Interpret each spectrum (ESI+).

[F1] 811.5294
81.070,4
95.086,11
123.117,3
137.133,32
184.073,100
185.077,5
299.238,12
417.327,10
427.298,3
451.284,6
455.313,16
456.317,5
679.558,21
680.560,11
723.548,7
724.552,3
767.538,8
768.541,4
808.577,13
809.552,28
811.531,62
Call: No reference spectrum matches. Formula: undetermined. Fragments with one fitting formula: 95.086 C7H11+. Retention time: 919 s.

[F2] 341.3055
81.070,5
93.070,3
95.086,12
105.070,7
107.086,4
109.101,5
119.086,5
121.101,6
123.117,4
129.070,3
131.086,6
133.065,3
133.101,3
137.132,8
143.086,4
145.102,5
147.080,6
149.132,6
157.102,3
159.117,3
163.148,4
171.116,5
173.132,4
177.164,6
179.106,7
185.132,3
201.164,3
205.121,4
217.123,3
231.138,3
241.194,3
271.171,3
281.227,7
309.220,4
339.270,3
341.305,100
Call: Ion formula C21H41O3+; adduct and structure open. This scan alone may not settle the call. Confidence 0.95. Retention time: 921 s.
Assigned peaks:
- m/z 81.070 C6H9+
- m/z 93.070 C7H9+
- m/z 95.086 C7H11+
- m/z 105.070 C8H9+
- m/z 107.086 C8H11+
- m/z 109.101 C8H13+
- m/z 119.086 C9H11+
- m/z 131.086 C10H11+
- m/z 133.101 C10H13+
- m/z 145.102 C11H13+
- m/z 149.132 C11H17+
- m/z 159.117 C12H15+
- m/z 163.148 C12H19+
- m/z 173.132 C13H17+
- m/z 177.164 C13H21+
- m/z 341.305 precursor
Structure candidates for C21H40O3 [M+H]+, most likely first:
- Glycidyl stearate, CCCCCCCCCCCCCCCCCC(=O)OCC1CO1 (9%)
- [(Z)-octadec-9-enyl] 2-hydroxypropanoate, CCCCCCCCC=CCCCCCCCCOC(=O)C(C)O (3%)
- none of these (88%)

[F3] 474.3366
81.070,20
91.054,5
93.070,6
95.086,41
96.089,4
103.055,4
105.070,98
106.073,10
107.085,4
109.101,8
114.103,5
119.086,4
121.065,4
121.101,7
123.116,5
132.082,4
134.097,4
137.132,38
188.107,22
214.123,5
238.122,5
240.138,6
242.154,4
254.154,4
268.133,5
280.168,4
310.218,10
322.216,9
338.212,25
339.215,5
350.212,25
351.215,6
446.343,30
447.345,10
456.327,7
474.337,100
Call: Tentative composition C32H44NO2+. Confidence 0.65. Retention time: 924 s.
Assigned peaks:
- m/z 81.070 C6H9+
- m/z 91.054 C7H7+
- m/z 93.070 C7H9+
- m/z 95.086 C7H11+
- m/z 105.070 C8H9+
- m/z 107.085 C8H11+
- m/z 109.101 C8H13+
- m/z 132.082 C9H10N+
- m/z 188.107 C12H14NO+
- m/z 214.123 C14H16NO+
- m/z 238.122 C16H16NO+
- m/z 240.138 C16H18NO+
- m/z 254.154 C17H20NO+
- m/z 268.133 C17H18NO2+
- m/z 310.218 C21H28NO+
- m/z 322.216 C22H28NO+
- m/z 338.212 C22H28NO2+
- m/z 350.212 C23H28NO2+
- m/z 446.343 C31H44NO+
- m/z 456.327 C32H42NO+
- m/z 474.337 precursor

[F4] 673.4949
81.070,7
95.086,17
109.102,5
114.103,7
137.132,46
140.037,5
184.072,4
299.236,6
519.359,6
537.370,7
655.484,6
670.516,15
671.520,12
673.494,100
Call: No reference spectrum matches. Formula: undetermined. Precursor loses H2O to 655.484. Fragments with one fitting formula: 109.102 C8H13+, 95.086 C7H11+, 81.070 C6H9+. Retention time: 932 s.

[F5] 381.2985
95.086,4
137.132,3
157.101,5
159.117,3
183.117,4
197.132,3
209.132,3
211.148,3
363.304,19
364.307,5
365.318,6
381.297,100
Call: Tentative composition C21H42NaO4+. This ion alone may not settle the call. Retention time: 938 s.

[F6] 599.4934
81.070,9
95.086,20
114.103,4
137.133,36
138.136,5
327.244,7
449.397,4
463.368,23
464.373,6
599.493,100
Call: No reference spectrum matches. Formula: undetermined. Fragments with one fitting formula: 95.086 C7H11+, 81.070 C6H9+. Retention time: 938 s.

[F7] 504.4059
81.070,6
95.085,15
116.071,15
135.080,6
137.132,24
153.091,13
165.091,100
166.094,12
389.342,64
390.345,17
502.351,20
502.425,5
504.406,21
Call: Tentative composition C31H54NO4+. This scan alone may not settle the call. Confidence 0.71. Retention time: 939 s.
Assigned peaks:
- m/z 81.070 C6H9+
- m/z 95.085 C7H11+
- m/z 135.080 C9H11O+
- m/z 153.091 C9H13O2+
- m/z 165.091 C10H13O2+
- m/z 389.342 C26H45O2+
- m/z 504.406 precursor

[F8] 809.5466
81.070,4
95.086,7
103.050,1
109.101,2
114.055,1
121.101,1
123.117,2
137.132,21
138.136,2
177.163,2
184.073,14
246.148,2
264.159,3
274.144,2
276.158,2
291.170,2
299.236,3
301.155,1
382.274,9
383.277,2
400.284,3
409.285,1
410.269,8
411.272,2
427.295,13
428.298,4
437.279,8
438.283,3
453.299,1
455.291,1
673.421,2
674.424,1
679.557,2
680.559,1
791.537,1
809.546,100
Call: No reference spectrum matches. Formula: undetermined. Fragments with one fitting formula: 114.055 C5H8NO2+, 109.101 C8H13+, 95.086 C7H11+, 81.070 C6H9+. Retention time: 939 s.

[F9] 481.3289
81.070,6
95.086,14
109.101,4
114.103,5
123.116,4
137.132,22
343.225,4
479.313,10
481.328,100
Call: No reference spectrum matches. Candidate ion formulas, none certain: C31H45O4+, score 0.33. Fragments with one fitting formula: 109.101 C8H13+, 95.086 C7H11+, 81.070 C6H9+. Retention time: 940 s.

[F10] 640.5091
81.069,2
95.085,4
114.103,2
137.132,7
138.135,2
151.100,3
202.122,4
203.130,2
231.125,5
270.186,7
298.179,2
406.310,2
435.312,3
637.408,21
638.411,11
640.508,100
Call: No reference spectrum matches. Formula: undetermined. Fragments with one fitting formula: 95.085 C7H11+, 81.069 C6H9+. Retention time: 940 s.

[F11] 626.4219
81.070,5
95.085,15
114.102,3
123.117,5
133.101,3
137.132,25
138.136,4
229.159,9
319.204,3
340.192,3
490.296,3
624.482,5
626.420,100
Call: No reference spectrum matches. Candidate ion formulas, none certain: C41H56NO4+, score 0.16. Fragments with one fitting formula: 133.101 C10H13+, 95.085 C7H11+, 81.070 C6H9+. Retention time: 940 s.

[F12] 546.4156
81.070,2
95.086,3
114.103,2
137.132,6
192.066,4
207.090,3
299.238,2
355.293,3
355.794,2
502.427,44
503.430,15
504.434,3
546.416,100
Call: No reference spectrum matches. Formula: undetermined. Precursor loses CO2 to 502.427. Fragments with one fitting formula: 95.086 C7H11+. Retention time: 943 s.

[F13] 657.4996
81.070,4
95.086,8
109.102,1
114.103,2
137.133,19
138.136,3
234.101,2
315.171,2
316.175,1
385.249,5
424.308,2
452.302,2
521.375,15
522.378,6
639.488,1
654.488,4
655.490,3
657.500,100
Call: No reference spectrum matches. Candidate ion formulas, none certain: C43H65N2O3+, score 0.59. The first would be C43H64N2O3 as [M+H]+. Under C43H65N2O3+: fragment formulas: 639.488 C43H63N2O2+, 521.375 C33H49N2O3+, 385.249 C23H33N2O3+, 315.171 C18H23N2O3+, 109.102 C8H13+, 95.086 C7H11+, 81.070 C6H9+. Retention time: 944 s.

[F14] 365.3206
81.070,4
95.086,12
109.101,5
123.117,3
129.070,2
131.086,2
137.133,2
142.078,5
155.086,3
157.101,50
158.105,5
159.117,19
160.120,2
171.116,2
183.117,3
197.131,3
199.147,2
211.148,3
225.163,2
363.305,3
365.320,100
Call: Tentative composition C27H41+. Confidence 0.78. Retention time: 945 s.
Assigned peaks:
- m/z 81.070 C6H9+
- m/z 95.086 C7H11+
- m/z 109.101 C8H13+
- m/z 155.086 C12H11+
- m/z 157.101 C12H13+
- m/z 159.117 C12H15+
- m/z 171.116 C13H15+
- m/z 183.117 C14H15+
- m/z 197.131 C15H17+
- m/z 211.148 C16H19+
- m/z 365.320 precursor

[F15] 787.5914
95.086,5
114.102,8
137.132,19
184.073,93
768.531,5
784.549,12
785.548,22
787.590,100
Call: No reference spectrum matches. Formula: undetermined. Fragments with one fitting formula: 95.086 C7H11+. Retention time: 947 s.

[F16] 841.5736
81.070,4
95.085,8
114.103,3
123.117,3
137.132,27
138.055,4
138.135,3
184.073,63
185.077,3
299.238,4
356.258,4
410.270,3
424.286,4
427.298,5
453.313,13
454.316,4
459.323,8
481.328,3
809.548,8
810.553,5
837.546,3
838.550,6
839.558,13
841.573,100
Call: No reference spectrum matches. Formula: undetermined. Precursor loses CH4O to 809.548. Fragments with one fitting formula: 81.070 C6H9+. Retention time: 950 s.

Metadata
Source: Dictyonella (sponge)
Preparation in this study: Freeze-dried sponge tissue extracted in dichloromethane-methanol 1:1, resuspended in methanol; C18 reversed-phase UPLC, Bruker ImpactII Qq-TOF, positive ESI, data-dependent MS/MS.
Extract: dichloromethane-methanol (1:1)
Method: C18 reversed phase, positive ESI, Bruker ImpactII Qq-TOF
Setting: Solomon Islands
Material: frozen sponge tissue
Project: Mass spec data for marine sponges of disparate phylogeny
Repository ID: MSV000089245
